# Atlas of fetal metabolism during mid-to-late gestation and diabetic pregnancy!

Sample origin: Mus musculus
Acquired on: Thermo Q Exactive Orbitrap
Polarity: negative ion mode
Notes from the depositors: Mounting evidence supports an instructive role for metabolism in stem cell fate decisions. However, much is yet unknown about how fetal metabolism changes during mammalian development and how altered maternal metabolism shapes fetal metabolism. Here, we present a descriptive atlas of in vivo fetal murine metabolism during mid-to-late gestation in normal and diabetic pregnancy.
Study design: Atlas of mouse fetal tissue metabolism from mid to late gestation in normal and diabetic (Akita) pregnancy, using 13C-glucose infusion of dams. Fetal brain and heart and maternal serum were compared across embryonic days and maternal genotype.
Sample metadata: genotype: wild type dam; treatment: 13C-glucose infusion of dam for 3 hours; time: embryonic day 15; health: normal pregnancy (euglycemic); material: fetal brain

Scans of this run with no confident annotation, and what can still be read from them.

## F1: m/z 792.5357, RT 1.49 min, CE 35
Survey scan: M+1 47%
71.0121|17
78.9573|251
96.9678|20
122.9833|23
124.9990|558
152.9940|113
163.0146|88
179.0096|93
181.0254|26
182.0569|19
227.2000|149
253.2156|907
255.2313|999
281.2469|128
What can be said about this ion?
Assigned ions: 255.2313 C16H31O2-, 253.2156 C16H29O2-, 227.2000 C14H27O2-. [M-H]- of C41H80NO11P; a weak lead is CCCCCCCCCCCCCCCC(=O)OCC(COP(=O)(O)OCCNC(=O)OCCOC)OC(=O)CCCCCCCCCCCCCCC or something close to it. Estimated probability 0.51.
Ranked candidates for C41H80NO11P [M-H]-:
51% CCCCCCCCCCCCCCCC(=O)OCC(COP(=O)(O)OCCNC(=O)OCCOC)OC(=O)CCCCCCCCCCCCCCC
49% other

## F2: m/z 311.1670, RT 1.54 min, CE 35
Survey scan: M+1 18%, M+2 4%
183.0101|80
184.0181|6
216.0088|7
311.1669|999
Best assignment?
Best ion formula, uncertain: C17H27O3S-. This scan alone may not settle the call.

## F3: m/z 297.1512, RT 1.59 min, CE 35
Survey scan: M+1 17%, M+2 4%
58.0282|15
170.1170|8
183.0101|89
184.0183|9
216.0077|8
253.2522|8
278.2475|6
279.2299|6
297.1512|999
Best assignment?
Likely formula C16H26O3S ([M-H]-, ion C16H25O3S-).

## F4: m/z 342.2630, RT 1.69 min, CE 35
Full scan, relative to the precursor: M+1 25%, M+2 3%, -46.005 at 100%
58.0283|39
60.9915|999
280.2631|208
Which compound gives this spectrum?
The ion is C19H36NO4-. This ion alone may not settle the call. Some main peaks are unassigned, so the spectrum may be mixed.

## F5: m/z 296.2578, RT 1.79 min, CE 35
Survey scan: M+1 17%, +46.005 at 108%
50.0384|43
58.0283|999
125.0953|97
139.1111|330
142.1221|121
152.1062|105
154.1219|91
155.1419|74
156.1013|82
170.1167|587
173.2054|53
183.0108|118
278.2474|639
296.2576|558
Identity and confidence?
The ion is C18H34NO2-. Some main peaks are unassigned, so the spectrum may be mixed.

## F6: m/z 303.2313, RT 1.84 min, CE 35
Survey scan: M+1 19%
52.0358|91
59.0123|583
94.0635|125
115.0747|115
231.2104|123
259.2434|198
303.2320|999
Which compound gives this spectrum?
Peaks explained: 259.2434 C19H31-, 231.2104 C17H27-. The ion is C20H31O2-.

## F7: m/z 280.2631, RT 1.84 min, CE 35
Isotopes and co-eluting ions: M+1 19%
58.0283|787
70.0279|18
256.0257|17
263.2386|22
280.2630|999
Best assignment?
The ion is C18H34NO-.

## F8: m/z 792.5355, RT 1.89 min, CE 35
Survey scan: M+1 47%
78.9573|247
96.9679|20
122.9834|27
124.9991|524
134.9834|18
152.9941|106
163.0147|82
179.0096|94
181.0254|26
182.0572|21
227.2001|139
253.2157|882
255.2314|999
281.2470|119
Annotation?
Main product ions: 281.2470 C18H33O2-, 255.2314 C16H31O2-, 253.2157 C16H29O2-, 227.2001 C14H27O2-. [M-H]- of C41H80NO11P; a weak lead is CCCCCCCCCCCCCCCC(=O)OCC(COP(=O)(O)OCCNC(=O)OCCOC)OC(=O)CCCCCCCCCCCCCCC or something close to it. Estimated probability 0.51.
Ranked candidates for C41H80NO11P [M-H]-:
51% CCCCCCCCCCCCCCCC(=O)OCC(COP(=O)(O)OCCNC(=O)OCCOC)OC(=O)CCCCCCCCCCCCCCC
49% other

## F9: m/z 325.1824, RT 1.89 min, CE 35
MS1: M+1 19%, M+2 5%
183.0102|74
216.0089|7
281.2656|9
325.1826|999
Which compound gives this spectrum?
The ion is C18H29O3S-. This scan alone may not settle the call.

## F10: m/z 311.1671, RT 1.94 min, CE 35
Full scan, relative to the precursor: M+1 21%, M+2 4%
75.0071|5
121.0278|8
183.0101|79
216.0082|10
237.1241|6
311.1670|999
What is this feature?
The ion is C17H27O3S-. This scan alone may not settle the call.

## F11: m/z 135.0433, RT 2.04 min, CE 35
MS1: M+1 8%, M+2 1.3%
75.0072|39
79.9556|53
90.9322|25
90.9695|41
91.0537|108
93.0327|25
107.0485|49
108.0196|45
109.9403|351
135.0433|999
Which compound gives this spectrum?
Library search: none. No formula scored well. Losses from the precursor: CO to 107.0485, CO2 to 91.0537.

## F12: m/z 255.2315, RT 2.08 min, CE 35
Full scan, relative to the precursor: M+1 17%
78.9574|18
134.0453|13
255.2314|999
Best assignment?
Likely formula C16H32O2 ([M-H]-, ion C16H31O2-).

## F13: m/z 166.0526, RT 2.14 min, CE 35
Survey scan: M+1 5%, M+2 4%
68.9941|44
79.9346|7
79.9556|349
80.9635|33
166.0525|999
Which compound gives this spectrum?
Reads as inorganic or metal-containing ion. This scan alone may not settle the call. Estimated probability 0.78.

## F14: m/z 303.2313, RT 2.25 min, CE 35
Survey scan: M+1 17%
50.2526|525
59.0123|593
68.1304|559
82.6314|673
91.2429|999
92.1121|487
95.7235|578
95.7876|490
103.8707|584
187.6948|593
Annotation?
Best ion formula, uncertain: C20H31O2-. Some main peaks are unassigned, so the spectrum may be mixed.

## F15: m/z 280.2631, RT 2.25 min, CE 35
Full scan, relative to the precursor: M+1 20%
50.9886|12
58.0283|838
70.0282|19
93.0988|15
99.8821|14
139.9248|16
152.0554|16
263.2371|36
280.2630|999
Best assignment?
The ion is C18H34NO-.

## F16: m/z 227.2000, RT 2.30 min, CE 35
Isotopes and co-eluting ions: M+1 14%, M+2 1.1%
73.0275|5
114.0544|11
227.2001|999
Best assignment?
The ion is C14H27O2-. This scan alone may not settle the call.

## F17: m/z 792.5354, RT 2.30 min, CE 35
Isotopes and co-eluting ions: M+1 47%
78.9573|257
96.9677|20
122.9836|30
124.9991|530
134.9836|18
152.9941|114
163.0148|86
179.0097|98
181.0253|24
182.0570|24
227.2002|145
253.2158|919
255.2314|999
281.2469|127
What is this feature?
Peaks explained: 255.2314 C16H31O2-, 253.2158 C16H29O2-, 227.2002 C14H27O2-. [M-H]- of C41H80NO11P; a weak lead is CCCCCCCCCCCCCCCC(=O)OCC(COP(=O)(O)OCCNC(=O)OCCOC)OC(=O)CCCCCCCCCCCCCCC or something close to it. Estimated probability 0.51.
Ranked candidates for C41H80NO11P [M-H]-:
51% CCCCCCCCCCCCCCCC(=O)OCC(COP(=O)(O)OCCNC(=O)OCCOC)OC(=O)CCCCCCCCCCCCCCC
49% other

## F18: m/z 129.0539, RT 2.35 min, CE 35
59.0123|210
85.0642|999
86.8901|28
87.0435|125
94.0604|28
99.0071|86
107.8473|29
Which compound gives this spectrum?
Likely formula C6H10O3 ([M-H]-, ion C6H9O3-). The spectrum may be mixed.

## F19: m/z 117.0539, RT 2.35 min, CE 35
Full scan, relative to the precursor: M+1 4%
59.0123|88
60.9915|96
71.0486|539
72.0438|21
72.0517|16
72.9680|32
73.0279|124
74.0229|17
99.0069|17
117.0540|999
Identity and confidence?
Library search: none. No formula scored well. Losses from the precursor: CH2O2 to 71.0486, C4H8 to 60.9915.

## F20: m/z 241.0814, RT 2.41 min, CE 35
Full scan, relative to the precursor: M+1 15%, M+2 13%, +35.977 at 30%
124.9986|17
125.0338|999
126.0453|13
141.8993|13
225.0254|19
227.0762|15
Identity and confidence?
Likely formula C10H14N2O5 ([M-H]-, ion C10H13N2O5-). This scan alone may not settle the call. Estimated probability 0.70.
Ranked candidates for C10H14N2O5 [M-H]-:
30% Thymidine, Cc1cn(C2CC(O)C(CO)O2)c(=O)[nH]c1=O
70% other

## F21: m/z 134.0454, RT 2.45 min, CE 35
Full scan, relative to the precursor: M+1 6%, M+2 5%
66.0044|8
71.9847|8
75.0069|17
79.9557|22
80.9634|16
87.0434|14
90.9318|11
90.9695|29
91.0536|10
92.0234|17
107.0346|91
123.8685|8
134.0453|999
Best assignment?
The ion is C4H8NO4-. This scan alone may not settle the call.

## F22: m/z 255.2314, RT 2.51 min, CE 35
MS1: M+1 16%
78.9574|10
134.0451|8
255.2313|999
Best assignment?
Likely formula C16H32O2 ([M-H]-, ion C16H31O2-).

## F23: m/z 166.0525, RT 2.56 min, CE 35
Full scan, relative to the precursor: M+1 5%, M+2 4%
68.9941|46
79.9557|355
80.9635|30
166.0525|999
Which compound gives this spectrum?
Reads as inorganic or metal-containing ion. This scan alone may not settle the call. Estimated probability 0.78.

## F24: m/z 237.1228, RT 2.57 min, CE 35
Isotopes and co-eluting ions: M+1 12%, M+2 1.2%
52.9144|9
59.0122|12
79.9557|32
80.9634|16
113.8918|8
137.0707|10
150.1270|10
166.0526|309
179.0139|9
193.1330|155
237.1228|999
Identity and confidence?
Best ion formula, uncertain: C12H17N2O3-. This scan alone may not settle the call.

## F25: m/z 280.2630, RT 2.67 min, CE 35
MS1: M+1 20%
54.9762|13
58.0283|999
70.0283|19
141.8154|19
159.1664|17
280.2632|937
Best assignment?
Likely formula C18H35NO ([M-H]-, ion C18H34NO-). Some main peaks are unassigned, so the spectrum may be mixed.

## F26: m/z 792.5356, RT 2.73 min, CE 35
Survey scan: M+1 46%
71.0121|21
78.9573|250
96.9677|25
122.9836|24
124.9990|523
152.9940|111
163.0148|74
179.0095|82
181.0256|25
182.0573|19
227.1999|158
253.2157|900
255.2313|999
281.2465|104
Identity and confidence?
Fragments: 255.2313 C16H31O2-, 253.2157 C16H29O2-, 227.1999 C14H27O2-. [M-H]- of C41H80NO11P; a weak lead is CCCCCCCCCCCCCCCC(=O)OCC(COP(=O)(O)OCCNC(=O)OCCOC)OC(=O)CCCCCCCCCCCCCCC or something close to it. Estimated probability 0.51.
Ranked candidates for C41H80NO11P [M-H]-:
51% CCCCCCCCCCCCCCCC(=O)OCC(COP(=O)(O)OCCNC(=O)OCCOC)OC(=O)CCCCCCCCCCCCCCC
49% other

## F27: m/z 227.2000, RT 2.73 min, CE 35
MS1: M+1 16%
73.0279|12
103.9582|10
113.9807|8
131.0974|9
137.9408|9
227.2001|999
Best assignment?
Best ion formula, uncertain: C14H27O2-. This scan alone may not settle the call.

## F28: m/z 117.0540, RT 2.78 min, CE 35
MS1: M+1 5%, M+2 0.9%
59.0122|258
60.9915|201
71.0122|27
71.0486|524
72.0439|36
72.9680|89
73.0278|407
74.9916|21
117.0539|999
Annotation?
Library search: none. No formula scored well. Losses from the precursor: CH2O2 to 71.0486, C4H8 to 60.9915.

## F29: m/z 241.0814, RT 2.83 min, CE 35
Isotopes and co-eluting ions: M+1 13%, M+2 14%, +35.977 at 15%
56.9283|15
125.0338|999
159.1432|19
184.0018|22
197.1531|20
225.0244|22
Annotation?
Likely Thymidine, Cc1cn(C2CC(O)C(CO)O2)c(=O)[nH]c1=O (C10H14N2O5, [M-H]-). Likely class: Pyrimidine nucleosides. Estimated probability 0.75.
Ranked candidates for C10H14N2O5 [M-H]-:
75% Thymidine, Cc1cn(C2CC(O)C(CO)O2)c(=O)[nH]c1=O
25% other
